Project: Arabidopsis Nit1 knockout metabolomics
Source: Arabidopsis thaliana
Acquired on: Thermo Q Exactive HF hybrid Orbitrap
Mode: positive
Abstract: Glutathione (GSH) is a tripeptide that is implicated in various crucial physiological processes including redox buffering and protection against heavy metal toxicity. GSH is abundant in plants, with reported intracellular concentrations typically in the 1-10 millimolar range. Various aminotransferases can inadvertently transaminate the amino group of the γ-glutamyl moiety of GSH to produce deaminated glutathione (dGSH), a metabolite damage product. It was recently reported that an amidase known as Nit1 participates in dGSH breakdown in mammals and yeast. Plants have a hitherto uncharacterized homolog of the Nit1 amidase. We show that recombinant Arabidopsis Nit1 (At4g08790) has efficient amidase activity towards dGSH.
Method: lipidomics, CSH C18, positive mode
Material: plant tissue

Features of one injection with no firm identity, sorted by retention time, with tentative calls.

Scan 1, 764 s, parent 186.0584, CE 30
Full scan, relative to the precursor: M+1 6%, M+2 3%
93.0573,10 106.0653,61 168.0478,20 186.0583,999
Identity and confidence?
Tentative composition C8H12NO2S+. This spectrum alone may not be enough to confirm it. (p = 0.84).
Assigned peaks: 93.0573: C6H7N+•; 106.0653: C7H8N+ (CH4O2S lost); 168.0478: C8H10NOS+ (H2O lost); 186.0583: C8H12NO2S+ precursor

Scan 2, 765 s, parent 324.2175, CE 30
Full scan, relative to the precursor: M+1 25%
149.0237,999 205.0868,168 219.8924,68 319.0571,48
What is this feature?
[M+NH4]+ of C18H26O4; a weak lead is 2-O-(3-methylbutyl) 1-O-pentyl benzene-1,2-dicarboxylate, CCCCCOC(=O)c1ccccc1C(=O)OCCC(C)C or something close to it. (p = 0.51).
Assigned peaks: 149.0237: C8H5O3+

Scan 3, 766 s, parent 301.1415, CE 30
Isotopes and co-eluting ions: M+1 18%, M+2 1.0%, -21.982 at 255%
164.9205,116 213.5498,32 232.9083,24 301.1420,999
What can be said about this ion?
The ion is C16H22NaO4+. This ion alone may not settle the call.

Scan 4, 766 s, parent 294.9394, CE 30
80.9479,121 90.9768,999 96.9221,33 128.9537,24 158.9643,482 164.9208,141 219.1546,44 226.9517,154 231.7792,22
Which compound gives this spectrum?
Reads as inorganic or metal-containing ion. (p = 0.80)

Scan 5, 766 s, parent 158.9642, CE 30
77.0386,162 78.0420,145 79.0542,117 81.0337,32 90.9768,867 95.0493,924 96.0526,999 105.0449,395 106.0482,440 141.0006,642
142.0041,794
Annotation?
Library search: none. Formula: undetermined. The spectrum may be mixed.

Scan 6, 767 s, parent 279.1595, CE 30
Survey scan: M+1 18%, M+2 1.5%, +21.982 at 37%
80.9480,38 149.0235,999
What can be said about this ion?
[M+H]+ of C16H22O4; a weak lead is Dibutyl phthalate, CCCCOC(=O)c1ccccc1C(=O)OCCCC or something close to it. (p = 0.57).
Possible structures for C16H22O4 [M+H]+ (probability): 0.44 Dibutyl phthalate, CCCCOC(=O)c1ccccc1C(=O)OCCCC; 0.05 Octyl hydrogen phthalate, CCCCCCCCOC(=O)c1ccccc1C(=O)O; 0.04 Diisobutyl phthalate, CC(C)COC(=O)c1ccccc1C(=O)OCC(C)C; 0.47 not listed
Assigned peaks: 149.0235: C8H5O3+

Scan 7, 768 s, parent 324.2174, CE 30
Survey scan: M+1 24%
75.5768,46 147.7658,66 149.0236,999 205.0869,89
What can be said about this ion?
Ion C18H30NO4+, likely [M+NH4]+ of C18H26O4; structure open. (p = 0.98).
Possible structures for C18H26O4 [M+NH4]+ (probability): 0.18 1-O-butyl 2-O-hexyl benzene-1,2-dicarboxylate, CCCCCCOC(=O)c1ccccc1C(=O)OCCCC; 0.82 not listed
Assigned peaks: 149.0236: C8H5O3+

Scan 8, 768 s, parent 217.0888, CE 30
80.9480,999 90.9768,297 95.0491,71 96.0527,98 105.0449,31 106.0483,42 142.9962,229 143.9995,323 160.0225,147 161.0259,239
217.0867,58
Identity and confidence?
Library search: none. Formula: undetermined. Low-mass fragments fit 95.0491 C6H7O+. The spectrum may be mixed.

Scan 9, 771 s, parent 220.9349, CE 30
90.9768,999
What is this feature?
Reads as inorganic or metal-containing ion. (p = 0.65)

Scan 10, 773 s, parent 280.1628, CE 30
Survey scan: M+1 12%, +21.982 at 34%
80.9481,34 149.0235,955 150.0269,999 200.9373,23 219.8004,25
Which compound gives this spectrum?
The ion is C16H23O4+. The selected precursor is its M+1 isotope peak.

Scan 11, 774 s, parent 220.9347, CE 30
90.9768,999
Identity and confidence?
Reads as inorganic or metal-containing ion. A better scan would help confirm this. (p = 0.78)

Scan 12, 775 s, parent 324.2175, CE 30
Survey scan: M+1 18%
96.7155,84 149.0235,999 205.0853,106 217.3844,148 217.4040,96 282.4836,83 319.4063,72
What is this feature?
Ion C18H30NO4+, likely [M+NH4]+ of C18H26O4; structure open. Likely class: Benzene and substituted derivatives. (p = 0.98).
Possible structures for C18H26O4 [M+NH4]+ (probability): 0.18 1-O-butyl 2-O-hexyl benzene-1,2-dicarboxylate, CCCCCCOC(=O)c1ccccc1C(=O)OCCCC; 0.82 not listed
Assigned peaks: 149.0235: C8H5O3+

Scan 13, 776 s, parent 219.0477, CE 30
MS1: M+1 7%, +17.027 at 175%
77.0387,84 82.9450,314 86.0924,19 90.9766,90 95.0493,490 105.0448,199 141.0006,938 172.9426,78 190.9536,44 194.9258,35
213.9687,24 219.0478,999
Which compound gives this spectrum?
[M+H]+ of C12H10O2S, probably Diphenylsulfone, O=S(=O)(c1ccccc1)c1ccccc1. Likely class: Benzene and substituted derivatives. A better scan would help confirm this. (p = 0.85).
Possible structures for C12H10O2S [M+H]+ (probability): 0.85 Diphenylsulfone, O=S(=O)(c1ccccc1)c1ccccc1; 0.15 not listed
Assigned peaks: 77.0387: C6H5+ phenyl; 95.0493: C6H7O+; 141.0006: C6H5O2S+ (*S(=O)(=O)c1ccccc1); 219.0478: C12H11O2S+ precursor
